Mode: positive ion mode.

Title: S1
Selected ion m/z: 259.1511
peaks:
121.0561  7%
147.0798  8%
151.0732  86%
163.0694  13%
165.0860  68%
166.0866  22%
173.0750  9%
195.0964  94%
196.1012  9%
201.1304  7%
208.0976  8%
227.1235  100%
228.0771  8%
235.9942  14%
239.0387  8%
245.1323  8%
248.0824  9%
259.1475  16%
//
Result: Tentative composition C9H19N6O3+. This scan alone may not settle the call. tR 2.7 min.

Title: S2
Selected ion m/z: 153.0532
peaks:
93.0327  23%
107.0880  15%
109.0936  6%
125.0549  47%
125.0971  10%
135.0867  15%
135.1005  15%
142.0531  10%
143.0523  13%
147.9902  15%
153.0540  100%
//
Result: Mass differences fit C2H4O2 to 93.0327. Fragments with one fitting formula: 93.0327 C6H5O+. No formula scored well. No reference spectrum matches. tR 2.6 min.

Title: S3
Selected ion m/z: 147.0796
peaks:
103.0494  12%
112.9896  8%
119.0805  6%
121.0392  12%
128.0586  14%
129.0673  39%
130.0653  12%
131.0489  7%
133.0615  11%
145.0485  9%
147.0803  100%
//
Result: Ion C10H11O+, likely [M+H]+ of C10H10O; structure open. tR 2.7 min.

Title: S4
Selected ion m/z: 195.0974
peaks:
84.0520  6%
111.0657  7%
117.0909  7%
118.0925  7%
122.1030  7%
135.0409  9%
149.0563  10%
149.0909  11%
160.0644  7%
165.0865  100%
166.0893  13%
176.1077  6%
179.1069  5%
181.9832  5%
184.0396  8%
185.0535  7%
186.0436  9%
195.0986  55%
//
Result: Mass differences fit CH2O to 165.0865, CH2O2 to 149.0909. Fragments with one fitting formula: 149.0909 C5H13N2O3+, 111.0657 C4H7N4+. Candidate ion formulas, none certain: C6H15N2O5+ (score 0.08, explains 22%). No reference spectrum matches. tR 2.8 min.

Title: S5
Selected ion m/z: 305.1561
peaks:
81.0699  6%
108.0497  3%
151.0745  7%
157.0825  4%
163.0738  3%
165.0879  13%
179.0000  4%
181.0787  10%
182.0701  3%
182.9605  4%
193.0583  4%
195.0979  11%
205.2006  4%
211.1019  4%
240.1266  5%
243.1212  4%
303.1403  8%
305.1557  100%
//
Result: Composition C12H26NaO7+; not identified further. Another ion of the same compound would help confirm this. tR 2.8 min.

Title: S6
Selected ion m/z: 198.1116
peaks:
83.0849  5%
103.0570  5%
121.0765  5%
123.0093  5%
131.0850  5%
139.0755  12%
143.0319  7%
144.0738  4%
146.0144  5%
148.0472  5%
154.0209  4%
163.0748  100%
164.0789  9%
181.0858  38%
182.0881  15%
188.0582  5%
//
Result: Tentative composition C10H16NO3+. Confidence 0.76. tR 2.6 min.
Peak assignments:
m/z 163.0748 C10H11O2+ loss of H2O + NH3
m/z 83.0849 C6H11+

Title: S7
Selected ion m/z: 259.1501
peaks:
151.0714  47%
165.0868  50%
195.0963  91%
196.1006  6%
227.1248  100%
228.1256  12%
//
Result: Tentative composition C9H19N6O3+. This scan alone may not settle the call. tR 2.8 min.

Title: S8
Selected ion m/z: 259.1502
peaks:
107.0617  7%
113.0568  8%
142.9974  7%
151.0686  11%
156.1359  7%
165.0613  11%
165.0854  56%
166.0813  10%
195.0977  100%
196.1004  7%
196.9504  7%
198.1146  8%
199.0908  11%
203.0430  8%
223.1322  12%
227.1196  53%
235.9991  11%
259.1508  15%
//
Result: Tentative composition C9H19N6O3+. Confidence 0.65. tR 2.6 min.
Peak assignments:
m/z 259.1508 C9H19N6O3+ (precursor)
m/z 195.0977 C7H11N6O+ loss of C2H8O2
Candidates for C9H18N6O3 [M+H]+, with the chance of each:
COCNc1nc(N)nc(N(COC)COC)n1: 20%
CON(C)c1nc(N(C)OC)nc(N(C)OC)n1: 5%
not listed: 75%

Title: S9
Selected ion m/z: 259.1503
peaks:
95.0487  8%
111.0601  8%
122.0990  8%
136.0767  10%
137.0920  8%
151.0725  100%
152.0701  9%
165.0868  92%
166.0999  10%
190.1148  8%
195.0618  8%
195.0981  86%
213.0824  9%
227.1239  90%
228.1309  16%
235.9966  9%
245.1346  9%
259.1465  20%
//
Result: Ion C9H19N6O3+, likely [M+H]+ of C9H18N6O3; structure open. Confidence 0.83. tR 2.6 min.
Peak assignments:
m/z 259.1465 C9H19N6O3+ (precursor)
m/z 245.1346 C8H17N6O3+ loss of CH2
m/z 228.1309 C8H16N6O2+•
m/z 227.1239 C8H15N6O2+ loss of CH4O
m/z 195.0981 C7H11N6O+ loss of C2H8O2
m/z 165.0868 C6H9N6+ loss of C3H10O3
m/z 151.0725 C7H9N3O+•
m/z 137.0920 C4H13N2O3+
Candidates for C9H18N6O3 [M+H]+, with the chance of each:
CON(C)c1nc(N(C)OC)nc(N(C)OC)n1: 9%
COCN(C)c1nc(N)nc(N(CO)COC)n1: 8%
COCNc1nc(N)nc(N(COC)COC)n1: 8%
COCNc1nc(NCOC)nc(N(C)OC)n1: 5%
COCNc1nc(NCOC)nc(NCOC)n1: 4%
not listed: 66%

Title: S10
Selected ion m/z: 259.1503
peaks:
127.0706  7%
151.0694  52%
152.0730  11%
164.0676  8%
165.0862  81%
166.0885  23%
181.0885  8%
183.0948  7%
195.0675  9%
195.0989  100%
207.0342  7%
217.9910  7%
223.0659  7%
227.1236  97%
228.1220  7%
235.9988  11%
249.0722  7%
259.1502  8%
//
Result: Ion C9H19N6O3+, likely [M+H]+ of C9H18N6O3; structure open. tR 2.7 min.

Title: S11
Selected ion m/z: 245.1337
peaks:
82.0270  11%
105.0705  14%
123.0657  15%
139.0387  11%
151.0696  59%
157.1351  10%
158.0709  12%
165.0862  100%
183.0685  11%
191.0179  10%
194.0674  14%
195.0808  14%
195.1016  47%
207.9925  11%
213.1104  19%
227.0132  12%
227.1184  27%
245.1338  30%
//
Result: Fragments with one fitting formula: 123.0657 C5H7N4+. No formula scored well. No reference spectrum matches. tR 2.6 min.

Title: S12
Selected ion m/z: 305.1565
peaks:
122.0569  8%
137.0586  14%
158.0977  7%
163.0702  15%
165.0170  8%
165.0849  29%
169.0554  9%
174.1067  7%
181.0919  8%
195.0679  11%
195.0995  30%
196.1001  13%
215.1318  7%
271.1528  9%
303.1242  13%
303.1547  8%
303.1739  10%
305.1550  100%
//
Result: Composition C12H26NaO7+; not identified further. Another ion of the same compound would help confirm this. tR 2.7 min.

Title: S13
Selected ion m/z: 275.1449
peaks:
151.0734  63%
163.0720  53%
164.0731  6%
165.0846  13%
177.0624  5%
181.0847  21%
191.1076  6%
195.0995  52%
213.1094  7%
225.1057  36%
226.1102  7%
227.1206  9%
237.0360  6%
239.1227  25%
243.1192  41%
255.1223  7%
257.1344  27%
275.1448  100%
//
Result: Tentative composition C9H19N6O4+. tR 2.7 min.

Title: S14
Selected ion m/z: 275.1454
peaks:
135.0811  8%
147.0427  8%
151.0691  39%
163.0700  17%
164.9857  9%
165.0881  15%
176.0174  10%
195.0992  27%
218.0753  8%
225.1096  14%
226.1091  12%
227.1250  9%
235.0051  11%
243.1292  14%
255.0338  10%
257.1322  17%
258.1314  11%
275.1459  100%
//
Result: No formula scored well. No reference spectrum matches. tR 2.6 min.

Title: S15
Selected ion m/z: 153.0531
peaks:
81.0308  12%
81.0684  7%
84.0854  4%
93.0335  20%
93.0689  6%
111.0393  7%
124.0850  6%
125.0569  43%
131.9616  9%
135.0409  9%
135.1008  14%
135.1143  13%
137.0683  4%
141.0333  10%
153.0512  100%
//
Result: Mass differences fit H2O to 135.0409, CO to 125.0569. Fragments with one fitting formula: 93.0689 C7H9+, 93.0335 C6H5O+. No formula scored well. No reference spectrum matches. tR 2.7 min.

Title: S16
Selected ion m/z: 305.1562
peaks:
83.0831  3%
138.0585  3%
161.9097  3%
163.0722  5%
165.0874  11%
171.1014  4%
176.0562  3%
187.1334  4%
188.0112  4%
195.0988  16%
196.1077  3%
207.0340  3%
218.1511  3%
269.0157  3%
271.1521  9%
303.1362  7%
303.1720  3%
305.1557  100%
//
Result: Composition C12H26NaO7+; not identified further. Another ion of the same compound would help confirm this. tR 2.8 min.

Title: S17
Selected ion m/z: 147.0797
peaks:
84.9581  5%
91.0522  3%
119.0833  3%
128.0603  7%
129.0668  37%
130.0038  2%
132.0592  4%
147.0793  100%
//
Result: Tentative composition C10H11O+. This scan alone may not settle the call. tR 2.7 min.

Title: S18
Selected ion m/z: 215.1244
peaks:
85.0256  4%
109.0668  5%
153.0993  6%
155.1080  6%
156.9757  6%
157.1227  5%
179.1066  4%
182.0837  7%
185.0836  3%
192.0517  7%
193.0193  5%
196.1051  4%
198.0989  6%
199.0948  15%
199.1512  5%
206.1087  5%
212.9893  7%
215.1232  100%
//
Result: Tentative composition C7H15N6O2+. This spectrum alone may not be enough to confirm it. tR 2.7 min.

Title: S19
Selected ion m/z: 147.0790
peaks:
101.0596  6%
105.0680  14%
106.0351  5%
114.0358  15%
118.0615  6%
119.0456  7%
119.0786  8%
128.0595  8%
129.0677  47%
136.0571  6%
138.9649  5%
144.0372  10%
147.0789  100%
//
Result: Mass differences fit H2O to 129.0677, C2H2O to 105.0680. No formula scored well. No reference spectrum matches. tR 2.7 min.

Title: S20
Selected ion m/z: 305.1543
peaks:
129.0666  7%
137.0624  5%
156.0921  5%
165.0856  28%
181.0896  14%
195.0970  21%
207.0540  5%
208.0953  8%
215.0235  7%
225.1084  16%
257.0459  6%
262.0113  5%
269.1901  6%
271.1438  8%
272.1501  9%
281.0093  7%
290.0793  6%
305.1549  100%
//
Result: No formula scored well. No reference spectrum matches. tR 2.7 min.

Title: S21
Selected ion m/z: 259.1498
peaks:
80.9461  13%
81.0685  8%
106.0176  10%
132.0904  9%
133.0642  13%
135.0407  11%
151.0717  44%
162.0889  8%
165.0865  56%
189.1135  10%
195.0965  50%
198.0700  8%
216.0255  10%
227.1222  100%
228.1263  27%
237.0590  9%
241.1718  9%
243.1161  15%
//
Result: Tentative composition C9H19N6O3+. This scan alone may not settle the call. Some main peaks are unassigned, so the spectrum may be mixed. tR 2.6 min.

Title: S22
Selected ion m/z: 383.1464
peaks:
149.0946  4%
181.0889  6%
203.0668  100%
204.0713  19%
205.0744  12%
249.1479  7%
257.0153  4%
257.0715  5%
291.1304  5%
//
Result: Tentative composition C20H24NaO6+. Confidence 0.81. tR 2.6 min.
Peak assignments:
m/z 203.0668 C10H12NaO3+
m/z 149.0946 C10H13O+

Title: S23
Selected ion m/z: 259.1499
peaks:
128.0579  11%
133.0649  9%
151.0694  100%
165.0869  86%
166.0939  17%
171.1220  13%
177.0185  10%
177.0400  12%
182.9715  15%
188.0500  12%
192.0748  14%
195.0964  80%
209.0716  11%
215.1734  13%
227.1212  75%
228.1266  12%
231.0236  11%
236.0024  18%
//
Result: Tentative composition C9H19N6O3+. This scan alone may not settle the call. tR 2.6 min.

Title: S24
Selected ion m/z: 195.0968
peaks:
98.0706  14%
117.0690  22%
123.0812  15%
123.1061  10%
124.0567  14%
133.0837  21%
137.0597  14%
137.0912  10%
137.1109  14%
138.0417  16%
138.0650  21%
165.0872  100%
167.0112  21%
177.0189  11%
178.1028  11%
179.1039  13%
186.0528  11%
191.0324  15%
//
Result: Fragments with one fitting formula: 138.0650 C6H8N3O+, 98.0706 C4H8N3+. No formula scored well. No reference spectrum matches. tR 2.7 min.

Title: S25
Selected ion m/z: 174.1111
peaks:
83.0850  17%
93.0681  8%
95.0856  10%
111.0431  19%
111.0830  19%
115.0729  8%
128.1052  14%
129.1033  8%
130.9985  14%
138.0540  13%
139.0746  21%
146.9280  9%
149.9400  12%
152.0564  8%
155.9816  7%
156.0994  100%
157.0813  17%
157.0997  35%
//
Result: Mass differences fit H2O to 156.0994, H2O + NH3 to 139.0746, CH2O2 to 128.1052. Fragments with one fitting formula: 83.0850 C6H11+. No formula scored well. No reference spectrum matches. tR 2.6 min.

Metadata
Source given for the study: Sediment community
Acquired on: maXis
Study design: Standards and controls accompanying a study of the metabolome of Belizean sediment. The runs include pure compound standards, a resin blank and sediment extracts made with different solvents.
Material: sediment extract
Extract: ethyl acetate
Method: maXis
Title: Standards and Controls Relating to Belizean Sediment Metabolome Analysis
MassIVE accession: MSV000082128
